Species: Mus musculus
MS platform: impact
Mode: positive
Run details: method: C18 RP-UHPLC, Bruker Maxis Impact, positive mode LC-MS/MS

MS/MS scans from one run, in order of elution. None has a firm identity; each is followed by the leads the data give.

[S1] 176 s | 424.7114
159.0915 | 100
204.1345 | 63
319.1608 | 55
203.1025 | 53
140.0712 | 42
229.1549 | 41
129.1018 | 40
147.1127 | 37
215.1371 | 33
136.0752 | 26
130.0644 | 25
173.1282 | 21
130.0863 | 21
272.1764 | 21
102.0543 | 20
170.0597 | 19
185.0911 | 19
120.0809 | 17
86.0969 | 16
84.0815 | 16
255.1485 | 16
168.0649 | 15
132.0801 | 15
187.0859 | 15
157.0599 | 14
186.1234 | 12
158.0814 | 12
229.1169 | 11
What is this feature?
By mass alone: 159.0915 C10H11N2+, 158.0814 C7H12NO3+, 157.0599 C6H9N2O3+, 140.0712 C7H10NO2+, 132.0801 C9H10N+, 130.0863 C6H12NO2+, 130.0644 C9H8N+, 102.0543 C4H8NO2+, 86.0969 C5H12N+. Possible markers: 159.0915 (tryptophan immonium), 130.0644 (indole methylene), 86.0969 (leucine or isoleucine immonium). No formula scored well. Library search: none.

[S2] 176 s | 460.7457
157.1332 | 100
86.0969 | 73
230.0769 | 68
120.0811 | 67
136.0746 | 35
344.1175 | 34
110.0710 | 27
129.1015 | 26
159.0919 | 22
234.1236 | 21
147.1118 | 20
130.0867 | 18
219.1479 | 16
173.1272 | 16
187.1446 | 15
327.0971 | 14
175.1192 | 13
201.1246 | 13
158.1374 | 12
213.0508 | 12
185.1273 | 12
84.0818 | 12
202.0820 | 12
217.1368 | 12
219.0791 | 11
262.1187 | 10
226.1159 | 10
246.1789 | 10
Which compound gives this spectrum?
By mass alone: 159.0919 C10H11N2+, 130.0867 C6H12NO2+, 110.0710 C5H8N3+, 86.0969 C5H12N+. Possible markers: 159.0919 (tryptophan immonium), 110.0710 (histidine immonium), 86.0969 (leucine or isoleucine immonium). No formula scored well. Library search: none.

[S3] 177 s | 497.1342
130.0497 | 100 [C5H8NO3+]
148.0388 | 66 [C8H6NO2+]
172.0602 | 43 [C7H10NO4+]
275.0692 | 36
247.0738 | 28 [C9H15N2O4S+]
179.0482 | 19
189.0323 | 13 [C6H9N2O3S+]
162.0219 | 12 [C5H8NO3S+]
142.0319 | 10 [C6H8NOS+]
229.0638 | 10
170.0263 | 8 [C7H8NO2S+]
149.0415 | 7
76.0224 | 6 [C2H6NS+]
233.0586 | 6
282.0901 | 6 [C12H16N3O3S+]
131.0533 | 5
145.0603 | 5 [C5H9N2O3+]
257.0573 | 4
248.0747 | 4
276.0722 | 4
245.0597 | 4
143.0267 | 4
173.0609 | 3
120.0444 | 3
350.1010 | 3
84.0450 | 3
120.0802 | 3
86.0968 | 3
Which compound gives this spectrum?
C20H25N4O9S+; most likely C20H24N4O9S as [M+H]+. No structure assigned. Class: Carboxylic acids and derivatives.
Structure candidates for C20H24N4O9S [M+H]+, most likely first: 10% CC(=O)NC(CCC(=O)NC(CSC(=O)c1ccccc1NC=O)C(=O)NCC(=O)O)C(=O)O (in silico) | 90% other

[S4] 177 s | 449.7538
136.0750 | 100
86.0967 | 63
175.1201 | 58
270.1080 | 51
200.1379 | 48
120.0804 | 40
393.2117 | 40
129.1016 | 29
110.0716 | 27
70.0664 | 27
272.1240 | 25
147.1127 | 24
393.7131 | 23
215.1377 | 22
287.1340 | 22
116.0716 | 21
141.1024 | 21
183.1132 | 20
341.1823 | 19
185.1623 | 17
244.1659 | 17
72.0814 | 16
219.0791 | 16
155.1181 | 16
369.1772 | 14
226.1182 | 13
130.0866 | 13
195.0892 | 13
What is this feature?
By mass alone: 155.1181 C8H15N2O+, 141.1024 C7H13N2O+, 130.0866 C6H12NO2+, 86.0967 C5H12N+, 72.0814 C4H10N+. Possible markers: 86.0967 (leucine or isoleucine immonium). No formula scored well. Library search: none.

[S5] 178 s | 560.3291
213.1597 | 100 [C11H21N2O2+]
185.1649 | 99 [C10H21N2O+]
342.2026 | 62 [C16H28N3O5+]
215.1384 | 47 [C10H19N2O3+]
86.0971 | 35 [C5H12N+]
229.1185 | 29 [C10H17N2O4+]
197.1284 | 28 [C10H17N2O2+]
243.1344 | 20 [C11H19N2O4+]
120.0807 | 17
214.1625 | 17
201.1238 | 16 [C9H17N2O3+]
136.0765 | 13
186.1672 | 12
343.2058 | 12
219.1356 | 11 [C12H17N3O+•]
110.0719 | 10 [C5H8N3+]
244.0918 | 8 [C9H14N3O5+]
226.1159 | 8
330.1639 | 8
129.1005 | 7
200.1391 | 7 [C9H18N3O2+]
348.1789 | 7
212.1024 | 6 [C9H14N3O3+]
225.1224 | 6 [C11H17N2O3+]
106.0501 | 6 [C3H8NO3+]
244.1326 | 6 [C15H18NO2+]
455.2838 | 6
217.1180 | 6 [C9H17N2O4+]
What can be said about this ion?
Tentatively CCC(C)C(NC(=O)C(NC(=O)C(CC(C)C)NC(=O)C(N)CCC(=O)O)C(C)C)C(=O)NC(CO)C(=O)O or a related isomer (C25H45N5O9, [M+H]+).

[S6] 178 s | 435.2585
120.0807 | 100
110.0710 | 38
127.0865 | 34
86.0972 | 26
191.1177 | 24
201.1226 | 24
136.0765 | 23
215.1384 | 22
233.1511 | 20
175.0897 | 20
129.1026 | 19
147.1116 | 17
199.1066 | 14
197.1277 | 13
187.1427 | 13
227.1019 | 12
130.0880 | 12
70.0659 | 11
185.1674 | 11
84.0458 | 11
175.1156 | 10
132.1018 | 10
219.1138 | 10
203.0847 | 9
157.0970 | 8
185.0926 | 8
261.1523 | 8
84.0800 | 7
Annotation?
By mass alone: 157.0970 C7H13N2O2+, 132.1018 C6H14NO2+, 127.0865 C6H11N2O+, 110.0710 C5H8N3+, 84.0800 C5H10N+. Possible markers: 110.0710 (histidine immonium). No formula scored well. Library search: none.

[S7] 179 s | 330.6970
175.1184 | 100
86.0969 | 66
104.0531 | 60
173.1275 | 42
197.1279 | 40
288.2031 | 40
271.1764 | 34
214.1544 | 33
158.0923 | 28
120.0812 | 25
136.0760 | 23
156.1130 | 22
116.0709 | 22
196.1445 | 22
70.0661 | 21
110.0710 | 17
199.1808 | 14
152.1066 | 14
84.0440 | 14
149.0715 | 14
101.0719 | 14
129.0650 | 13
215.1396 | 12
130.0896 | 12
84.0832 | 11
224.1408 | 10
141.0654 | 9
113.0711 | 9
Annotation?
By mass alone: 129.0650 C5H9N2O2+, 116.0709 C5H10NO2+, 113.0711 C5H9N2O+, 110.0710 C5H8N3+, 86.0969 C5H12N+, 84.0440 C4H6NO+. Possible markers: 110.0710 (histidine immonium), 86.0969 (leucine or isoleucine immonium). No formula scored well. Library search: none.

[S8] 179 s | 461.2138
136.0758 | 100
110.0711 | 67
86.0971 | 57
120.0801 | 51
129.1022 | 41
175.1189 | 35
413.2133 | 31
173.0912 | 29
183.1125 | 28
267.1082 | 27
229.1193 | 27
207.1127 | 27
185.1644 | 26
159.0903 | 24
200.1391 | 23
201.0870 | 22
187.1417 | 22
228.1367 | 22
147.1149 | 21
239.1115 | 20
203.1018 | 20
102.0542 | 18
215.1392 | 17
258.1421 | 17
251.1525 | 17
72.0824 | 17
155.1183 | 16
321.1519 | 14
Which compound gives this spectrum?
By mass alone: 173.0912 C7H13N2O3+, 155.1183 C8H15N2O+, 110.0711 C5H8N3+, 102.0542 C4H8NO2+, 86.0971 C5H12N+. Possible markers: 110.0711 (histidine immonium), 86.0971 (leucine or isoleucine immonium). Tentative formulas, best first: C21H29N6O6+ (92% of fragment height). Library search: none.

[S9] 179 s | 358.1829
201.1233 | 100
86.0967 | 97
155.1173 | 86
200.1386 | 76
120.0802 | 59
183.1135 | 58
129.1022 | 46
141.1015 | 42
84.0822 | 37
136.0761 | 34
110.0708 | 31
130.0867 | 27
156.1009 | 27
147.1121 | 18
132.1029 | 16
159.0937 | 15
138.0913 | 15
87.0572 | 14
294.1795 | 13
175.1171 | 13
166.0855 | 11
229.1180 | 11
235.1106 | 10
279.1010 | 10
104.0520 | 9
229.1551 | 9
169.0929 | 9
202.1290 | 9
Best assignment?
By mass alone: 138.0913 C8H12NO+, 130.0867 C6H12NO2+, 110.0708 C5H8N3+, 86.0967 C5H12N+. Possible markers: 110.0708 (histidine immonium), 86.0967 (leucine or isoleucine immonium). No formula scored well. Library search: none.

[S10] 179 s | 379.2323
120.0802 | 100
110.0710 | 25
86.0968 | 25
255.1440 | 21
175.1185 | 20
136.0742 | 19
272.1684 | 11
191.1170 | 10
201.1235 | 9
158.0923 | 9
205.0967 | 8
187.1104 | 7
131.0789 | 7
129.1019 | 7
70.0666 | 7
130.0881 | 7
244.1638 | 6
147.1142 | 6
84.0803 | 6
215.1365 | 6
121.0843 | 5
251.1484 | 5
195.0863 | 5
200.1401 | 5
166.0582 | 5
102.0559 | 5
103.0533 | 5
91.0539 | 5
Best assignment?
By mass alone: 158.0923 C6H12N3O2+, 110.0710 C5H8N3+, 86.0968 C5H12N+, 84.0803 C5H10N+. Possible markers: 110.0710 (histidine immonium), 86.0968 (leucine or isoleucine immonium). No formula scored well. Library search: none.

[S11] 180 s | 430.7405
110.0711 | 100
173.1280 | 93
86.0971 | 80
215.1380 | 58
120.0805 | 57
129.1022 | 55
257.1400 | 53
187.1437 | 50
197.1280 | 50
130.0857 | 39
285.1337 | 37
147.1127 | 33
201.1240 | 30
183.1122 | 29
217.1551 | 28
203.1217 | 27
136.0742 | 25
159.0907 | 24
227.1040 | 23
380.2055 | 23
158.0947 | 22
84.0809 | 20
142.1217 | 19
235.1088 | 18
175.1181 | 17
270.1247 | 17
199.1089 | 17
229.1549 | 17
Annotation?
By mass alone: 110.0711 C5H8N3+, 86.0971 C5H12N+, 84.0809 C5H10N+. Possible markers: 110.0711 (histidine immonium), 84.0809 (lysine or pipecolate immonium). No formula scored well. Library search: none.

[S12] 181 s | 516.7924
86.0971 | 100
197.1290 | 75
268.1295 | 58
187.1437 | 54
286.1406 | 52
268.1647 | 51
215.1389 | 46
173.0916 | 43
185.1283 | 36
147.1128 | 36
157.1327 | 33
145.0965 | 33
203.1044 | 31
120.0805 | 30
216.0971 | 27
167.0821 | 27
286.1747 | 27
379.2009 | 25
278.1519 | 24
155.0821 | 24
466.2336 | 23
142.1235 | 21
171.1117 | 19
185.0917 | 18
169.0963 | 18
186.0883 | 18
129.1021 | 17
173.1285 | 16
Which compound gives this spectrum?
By mass alone: 173.1285 C8H17N2O2+, 173.0916 C7H13N2O3+, 145.0965 C6H13N2O2+, 86.0971 C5H12N+. Possible markers: 86.0971 (leucine or isoleucine immonium). No formula scored well. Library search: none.

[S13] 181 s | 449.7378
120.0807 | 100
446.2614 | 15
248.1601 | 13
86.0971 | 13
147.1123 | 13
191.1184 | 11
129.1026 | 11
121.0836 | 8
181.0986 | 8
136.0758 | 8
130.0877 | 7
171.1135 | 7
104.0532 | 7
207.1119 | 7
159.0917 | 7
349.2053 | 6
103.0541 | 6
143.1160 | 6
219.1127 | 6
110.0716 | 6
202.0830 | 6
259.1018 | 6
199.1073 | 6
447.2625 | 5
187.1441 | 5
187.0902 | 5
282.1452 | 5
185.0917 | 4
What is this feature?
By mass alone: 159.0917 C10H11N2+, 103.0541 C8H7+, 86.0971 C5H12N+. No formula scored well. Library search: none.

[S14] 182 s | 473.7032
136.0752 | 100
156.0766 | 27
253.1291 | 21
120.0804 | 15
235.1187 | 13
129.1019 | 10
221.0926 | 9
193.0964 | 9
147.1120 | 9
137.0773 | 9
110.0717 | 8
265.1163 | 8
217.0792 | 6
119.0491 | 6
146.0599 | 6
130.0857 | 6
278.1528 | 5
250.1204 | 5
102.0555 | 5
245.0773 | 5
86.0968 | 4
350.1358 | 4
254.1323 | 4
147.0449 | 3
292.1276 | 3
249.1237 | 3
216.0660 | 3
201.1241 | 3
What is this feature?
By mass alone: 156.0766 C6H10N3O2+. No formula scored well. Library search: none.

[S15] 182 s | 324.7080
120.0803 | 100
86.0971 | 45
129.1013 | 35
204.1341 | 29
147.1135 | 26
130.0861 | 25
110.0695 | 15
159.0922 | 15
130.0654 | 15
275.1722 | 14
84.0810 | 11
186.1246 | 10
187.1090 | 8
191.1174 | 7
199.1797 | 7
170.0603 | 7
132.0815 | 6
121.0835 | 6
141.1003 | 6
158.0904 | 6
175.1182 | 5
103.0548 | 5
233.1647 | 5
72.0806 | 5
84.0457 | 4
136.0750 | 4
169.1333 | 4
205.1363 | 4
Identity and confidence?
By mass alone: 103.0548 C8H7+, 86.0971 C5H12N+, 84.0810 C5H10N+. Possible markers: 86.0971 (leucine or isoleucine immonium). No formula scored well. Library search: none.

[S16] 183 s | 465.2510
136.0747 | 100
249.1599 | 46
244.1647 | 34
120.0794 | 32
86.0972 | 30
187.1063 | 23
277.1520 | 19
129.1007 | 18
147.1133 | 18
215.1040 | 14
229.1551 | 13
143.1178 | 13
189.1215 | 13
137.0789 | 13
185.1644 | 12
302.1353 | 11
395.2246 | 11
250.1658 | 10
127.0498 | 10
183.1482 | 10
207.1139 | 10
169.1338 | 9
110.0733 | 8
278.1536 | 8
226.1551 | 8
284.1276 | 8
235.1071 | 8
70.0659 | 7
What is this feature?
By mass alone: 169.1338 C9H17N2O+, 143.1178 C7H15N2O+, 127.0498 C5H7N2O2+. No formula scored well. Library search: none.

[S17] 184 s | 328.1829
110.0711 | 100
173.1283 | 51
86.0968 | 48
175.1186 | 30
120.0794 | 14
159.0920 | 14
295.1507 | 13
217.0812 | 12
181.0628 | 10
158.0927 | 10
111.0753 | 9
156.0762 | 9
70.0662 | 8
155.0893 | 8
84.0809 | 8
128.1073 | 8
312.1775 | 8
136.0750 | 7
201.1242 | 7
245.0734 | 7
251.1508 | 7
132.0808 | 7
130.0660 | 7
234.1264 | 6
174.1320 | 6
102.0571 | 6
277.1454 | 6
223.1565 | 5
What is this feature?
By mass alone: 159.0920 C10H11N2+, 132.0808 C9H10N+, 128.1073 C7H14NO+, 110.0711 C5H8N3+, 86.0968 C5H12N+, 84.0809 C5H10N+. Possible markers: 110.0711 (histidine immonium), 86.0968 (leucine or isoleucine immonium). No formula scored well. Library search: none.

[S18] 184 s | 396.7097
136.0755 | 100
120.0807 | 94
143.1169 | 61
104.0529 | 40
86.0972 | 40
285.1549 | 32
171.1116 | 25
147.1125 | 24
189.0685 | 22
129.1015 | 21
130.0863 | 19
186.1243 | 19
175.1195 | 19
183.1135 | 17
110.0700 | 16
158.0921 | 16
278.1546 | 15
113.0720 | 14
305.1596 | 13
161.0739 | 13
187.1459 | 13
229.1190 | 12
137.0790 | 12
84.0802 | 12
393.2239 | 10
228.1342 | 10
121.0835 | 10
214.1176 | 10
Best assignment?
By mass alone: 158.0921 C6H12N3O2+, 130.0863 C6H12NO2+, 84.0802 C5H10N+. No formula scored well. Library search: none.

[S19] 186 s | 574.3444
231.0979 | 100 [C9H15N2O5+]
199.1799 | 100 [C11H23N2O+]
203.1020 | 81 [C8H15N2O4+]
227.1751 | 54 [C12H23N2O2+]
86.0970 | 52 [C5H12N+]
229.1176 | 49 [C10H17N2O4+]
348.1767 | 47 [C14H26N3O7+]
226.1192 | 40 [C10H16N3O3+]
458.2604 | 32 [C20H36N5O7+]
215.1400 | 31
136.0750 | 21
247.1277 | 20 [C10H19N2O5+]
571.3441 | 18
197.1305 | 17
183.1123 | 16 [C9H15N2O2+]
328.2246 | 16
230.1192 | 15
232.1046 | 15 [C7H14N5O4+]
343.1987 | 15
310.2109 | 14 [C16H28N3O3+]
129.1038 | 13
200.1822 | 13
326.1730 | 13 [C17H26O6+•]
344.1861 | 13
440.2517 | 13
213.0845 | 12
201.1223 | 12 [C9H17N2O3+]
211.1421 | 12 [C9H17N5O+•]
Best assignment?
Best ion formula, uncertain: C26H48N5O9+.
